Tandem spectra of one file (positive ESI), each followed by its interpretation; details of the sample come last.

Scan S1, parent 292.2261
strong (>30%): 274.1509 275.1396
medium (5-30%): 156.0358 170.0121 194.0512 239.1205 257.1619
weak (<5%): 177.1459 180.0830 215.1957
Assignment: Ion formula probably C18H30NO2+. Some main peaks are unassigned, so the spectrum may be mixed. Eluted at 6.3 min.

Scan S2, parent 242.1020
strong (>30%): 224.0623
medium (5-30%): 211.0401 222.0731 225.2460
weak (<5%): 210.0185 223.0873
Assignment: Ion formula probably C11H16NO5+. This scan alone may not settle the call. Some main peaks are unassigned, so the spectrum may be mixed. Eluted at 6.4 min.

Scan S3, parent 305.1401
strong (>30%): 233.0835 [C13H14ClN2+ (loss of C4H8O)] 305.1408 [C17H22ClN2O+ precursor]
medium (5-30%): 125.0149 [C7H6Cl+ (loss of C10H16N2O)] 206.0728 [C12H13ClN+ (loss of C5H9NO)] 222.0677 [C12H13ClNO+ (loss of C5H9N)] 261.1149 [C15H18ClN2+ (loss of C2H4O)] 287.1304 [C17H20ClN2+ (loss of H2O)] 288.1144 [C17H19ClNO+ (loss of NH3)] 288.1953
Assignment: Likely formula C17H21ClN2O ([M+H]+, ion C17H22ClN2O+). Estimated probability 0.77. Eluted at 6.4 min.

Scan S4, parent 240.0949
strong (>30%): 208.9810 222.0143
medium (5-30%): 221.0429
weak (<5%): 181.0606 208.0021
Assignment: Ion formula probably C13H17ClNO+. The selected precursor is its M+2 isotope peak. Eluted at 6.5 min.

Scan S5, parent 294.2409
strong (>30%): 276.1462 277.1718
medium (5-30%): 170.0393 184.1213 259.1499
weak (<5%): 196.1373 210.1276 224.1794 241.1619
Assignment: Composition C18H32NO2+; not identified further. This scan alone may not settle the call. Some main peaks are unassigned, so the spectrum may be mixed. Eluted at 6.6 min.

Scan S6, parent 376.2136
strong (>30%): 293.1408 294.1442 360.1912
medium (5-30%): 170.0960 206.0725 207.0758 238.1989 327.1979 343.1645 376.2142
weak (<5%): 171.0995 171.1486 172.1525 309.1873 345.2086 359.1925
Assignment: Ion formula probably C21H31ClN3O+. This scan alone may not settle the call. Some main peaks are unassigned, so the spectrum may be mixed. Eluted at 6.9 min.

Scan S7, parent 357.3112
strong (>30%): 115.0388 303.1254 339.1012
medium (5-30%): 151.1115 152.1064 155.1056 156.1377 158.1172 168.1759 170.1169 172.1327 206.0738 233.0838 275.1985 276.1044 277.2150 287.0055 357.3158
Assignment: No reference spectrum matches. No formula scored well. Low-mass fragments fit 115.0388 C5H7O3+. Eluted at 6.9 min.

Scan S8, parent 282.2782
strong (>30%): 247.2412 [C18H31+ (loss of H2O + NH3)] 265.2518 [C18H33O+ (loss of NH3)] 282.2784 [C18H36NO+ precursor]
medium (5-30%): 95.0854 [C7H11+ (loss of C11H25NO)] 97.1010 [C7H13+ (loss of C11H23NO)] 100.0755 [C5H10NO+ (loss of C13H26)] 109.1009 [C8H13+ (loss of C10H23NO)] 111.0802 [C7H11O+ (loss of C11H25N)] 111.1166 [C8H15+ (loss of C10H21NO)] 114.0911 [C6H12NO+ (loss of C12H24)] 121.1008 [C9H13+ (loss of C9H23NO)] 123.1165 [C9H15+ (loss of C9H21NO)] 128.1066 [C7H14NO+ (loss of C11H22)] 135.1164 [C10H15+ (loss of C8H21NO)] 142.1222 [C8H16NO+ (loss of C10H20)] 149.1320 [C11H17+ (loss of C7H19NO)] 156.1378 [C9H18NO+ (loss of C9H18)] 163.1476
Assignment: Tentatively the lipid FA 18:1 amide (C18H35NO, [M+H]+). Estimated probability 0.53. Eluted at 6.9 min.

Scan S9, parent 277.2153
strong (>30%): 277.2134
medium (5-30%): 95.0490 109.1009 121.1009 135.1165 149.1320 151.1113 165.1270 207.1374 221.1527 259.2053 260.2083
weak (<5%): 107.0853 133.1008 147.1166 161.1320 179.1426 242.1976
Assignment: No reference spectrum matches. No formula scored well. Precursor loses H2O to 259.2053, C4H8 to 221.1527. Low-mass fragments fit 161.1320 C12H17+, 149.1320 C11H17+, 147.1166 C11H15+, 135.1165 C10H15+, 133.1008 C10H13+, 121.1009 C9H13+, 109.1009 C8H13+, 107.0853 C8H11+. Eluted at 7.0 min.

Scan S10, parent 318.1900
strong (>30%): 113.0595 [C6H9O2+]
medium (5-30%): 98.9844 206.0739 225.1110 [C12H17O4+ (loss of C3H11NO2)]
weak (<5%): 125.1263 168.8092 172.1512 265.0188 274.1533 300.1971 314.1198
Assignment: Ion formula probably C15H28NO6+. This scan alone may not settle the call. Estimated probability 0.65. Eluted at 7.1 min.

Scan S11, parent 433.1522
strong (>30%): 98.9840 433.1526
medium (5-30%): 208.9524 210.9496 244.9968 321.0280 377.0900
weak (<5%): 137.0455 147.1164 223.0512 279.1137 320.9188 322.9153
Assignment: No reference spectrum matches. No formula scored well. Precursor loses C4H8 to 377.0900. Low-mass fragments fit 147.1164 C11H15+. Eluted at 7.2 min.

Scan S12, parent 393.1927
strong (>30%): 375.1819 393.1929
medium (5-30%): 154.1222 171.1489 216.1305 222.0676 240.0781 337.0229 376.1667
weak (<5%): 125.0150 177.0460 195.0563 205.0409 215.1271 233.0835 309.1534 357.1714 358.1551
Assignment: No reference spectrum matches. No formula scored well. Precursor loses NH3 to 376.1667, H2O to 375.1819. Eluted at 7.2 min.

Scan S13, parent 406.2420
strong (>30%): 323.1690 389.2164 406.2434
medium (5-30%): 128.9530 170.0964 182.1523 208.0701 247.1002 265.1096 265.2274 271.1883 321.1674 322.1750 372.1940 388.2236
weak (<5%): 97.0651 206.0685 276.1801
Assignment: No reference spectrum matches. No formula scored well. Precursor loses NH3 to 389.2164. Low-mass fragments fit 170.0964 C12H12N+, 97.0651 C6H9O+. Eluted at 7.5 min.

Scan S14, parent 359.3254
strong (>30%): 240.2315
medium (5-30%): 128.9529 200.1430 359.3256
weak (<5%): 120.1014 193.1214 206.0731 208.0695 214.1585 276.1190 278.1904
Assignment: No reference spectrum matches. Candidate ion formulas, none certain: C20H43N2O3+, score 0.27. Eluted at 7.9 min.

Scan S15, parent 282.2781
strong (>30%): 247.2413 [C18H31+ (loss of H2O + NH3)] 265.2519 [C18H33O+ (loss of NH3)] 282.2784 [C18H36NO+ precursor]
medium (5-30%): 95.0854 [C7H11+ (loss of C11H25NO)] 97.1010 [C7H13+ (loss of C11H23NO)] 100.0755 [C5H10NO+ (loss of C13H26)] 109.1009 [C8H13+ (loss of C10H23NO)] 111.0802 [C7H11O+ (loss of C11H25N)] 111.1166 [C8H15+ (loss of C10H21NO)] 114.0911 [C6H12NO+ (loss of C12H24)] 121.1008 [C9H13+ (loss of C9H23NO)] 123.1164 [C9H15+ (loss of C9H21NO)] 125.0958 [C8H13O+ (loss of C10H23N)] 128.1066 [C7H14NO+ (loss of C11H22)] 135.1164 [C10H15+ (loss of C8H21NO)] 142.1222 [C8H16NO+ (loss of C10H20)] 149.1320 [C11H17+ (loss of C7H19NO)] 163.1477
Assignment: Tentatively the lipid FA 18:1 amide (C18H35NO, [M+H]+). Estimated probability 0.50. Eluted at 8.0 min.

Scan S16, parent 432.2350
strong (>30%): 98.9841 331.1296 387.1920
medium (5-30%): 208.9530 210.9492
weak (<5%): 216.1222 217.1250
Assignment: Ion formula probably C24H34NO6+. This scan alone may not settle the call. Some main peaks are unassigned, so the spectrum may be mixed. Eluted at 8.2 min.

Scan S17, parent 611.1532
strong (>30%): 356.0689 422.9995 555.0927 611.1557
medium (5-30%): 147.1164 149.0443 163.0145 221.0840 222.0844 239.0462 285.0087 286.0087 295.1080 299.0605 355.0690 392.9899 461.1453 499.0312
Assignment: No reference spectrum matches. No formula scored well. Precursor loses C4H8 to 555.0927. Low-mass fragments fit 147.1164 C11H15+. Eluted at 8.2 min.

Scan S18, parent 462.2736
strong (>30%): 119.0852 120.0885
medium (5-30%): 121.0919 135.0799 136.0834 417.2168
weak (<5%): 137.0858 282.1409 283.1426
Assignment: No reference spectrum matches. Candidate ion formulas, none certain: C28H36N3O3+, score 0.42. Low-mass fragments fit 119.0852 C9H11+. Eluted at 8.2 min.

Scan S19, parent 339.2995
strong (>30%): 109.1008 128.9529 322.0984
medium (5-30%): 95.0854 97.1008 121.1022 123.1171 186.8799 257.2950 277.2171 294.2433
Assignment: Ion formula probably C20H39N2O2+. This scan alone may not settle the call. Eluted at 8.5 min.

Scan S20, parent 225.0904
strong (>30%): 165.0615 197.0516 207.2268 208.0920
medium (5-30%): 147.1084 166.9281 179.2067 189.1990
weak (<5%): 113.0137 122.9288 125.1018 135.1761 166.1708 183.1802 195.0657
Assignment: Composition C15H13O2+; not identified further. This scan alone may not settle the call. Some main peaks are unassigned, so the spectrum may be mixed. Eluted at 8.5 min.

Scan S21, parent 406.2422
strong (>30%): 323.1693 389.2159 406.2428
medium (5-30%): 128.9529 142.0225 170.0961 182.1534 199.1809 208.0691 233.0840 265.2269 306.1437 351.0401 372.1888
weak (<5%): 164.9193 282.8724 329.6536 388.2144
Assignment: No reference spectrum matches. No formula scored well. Precursor loses NH3 to 389.2159. Low-mass fragments fit 170.0961 C12H12N+. Eluted at 8.6 min.

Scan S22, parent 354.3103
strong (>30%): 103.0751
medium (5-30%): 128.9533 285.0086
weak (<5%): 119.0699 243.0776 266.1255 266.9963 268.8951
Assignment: Likely siloxane background ion. This scan alone may not settle the call. Estimated probability 0.93. Eluted at 8.7 min.

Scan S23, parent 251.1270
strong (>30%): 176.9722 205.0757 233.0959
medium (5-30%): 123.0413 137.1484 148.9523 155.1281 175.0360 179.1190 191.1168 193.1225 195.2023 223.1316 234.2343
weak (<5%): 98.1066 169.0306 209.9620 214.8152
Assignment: Composition C14H19O4+; not identified further. This scan alone may not settle the call. Some main peaks are unassigned, so the spectrum may be mixed. Eluted at 9.5 min.

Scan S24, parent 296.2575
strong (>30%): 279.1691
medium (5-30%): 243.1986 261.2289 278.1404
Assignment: Ion formula probably C18H34NO2+. Some main peaks are unassigned, so the spectrum may be mixed. Eluted at 9.6 min.

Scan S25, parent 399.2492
strong (>30%): 98.9842 [H4O4P+] 101.0960 [C6H13O+] 143.0101 [C2H8O5P+] 199.0726 [C6H16O5P+]
medium (5-30%): 101.0597 [C5H9O2+] 111.0439 [C6H7O2+] 124.9995 [C2H6O4P+] 128.9532 129.0542 [C6H9O3+] 165.0476 213.0540 299.1593
weak (<5%): 145.0987 149.1319 161.1334
Assignment: Likely Tri(butoxyethyl)phosphate, CCCCOCCOP(=O)(OCCOCCCC)OCCOCCCC or a close isomer (C18H39O7P, [M+H]+). Class: Organic phosphoric acids and derivatives. Estimated probability 0.86. Eluted at 9.6 min.
Chance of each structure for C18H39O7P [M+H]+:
Tri(butoxyethyl)phosphate, CCCCOCCOP(=O)(OCCOCCCC)OCCOCCCC: 43%
other: 57%

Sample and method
Organism or sample type: Mus musculus
MS platform: LTQ Orbitrap Velos
Time: 1 days
Strain: C57BL/6J
Treatment: mock (PBS)
Extract: MPLEx chloroform/methanol, lipid phase
Method: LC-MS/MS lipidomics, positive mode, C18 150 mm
Material: brain cortex
Dataset: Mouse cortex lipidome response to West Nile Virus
Tags: omics, lipidomics, WNV
Repository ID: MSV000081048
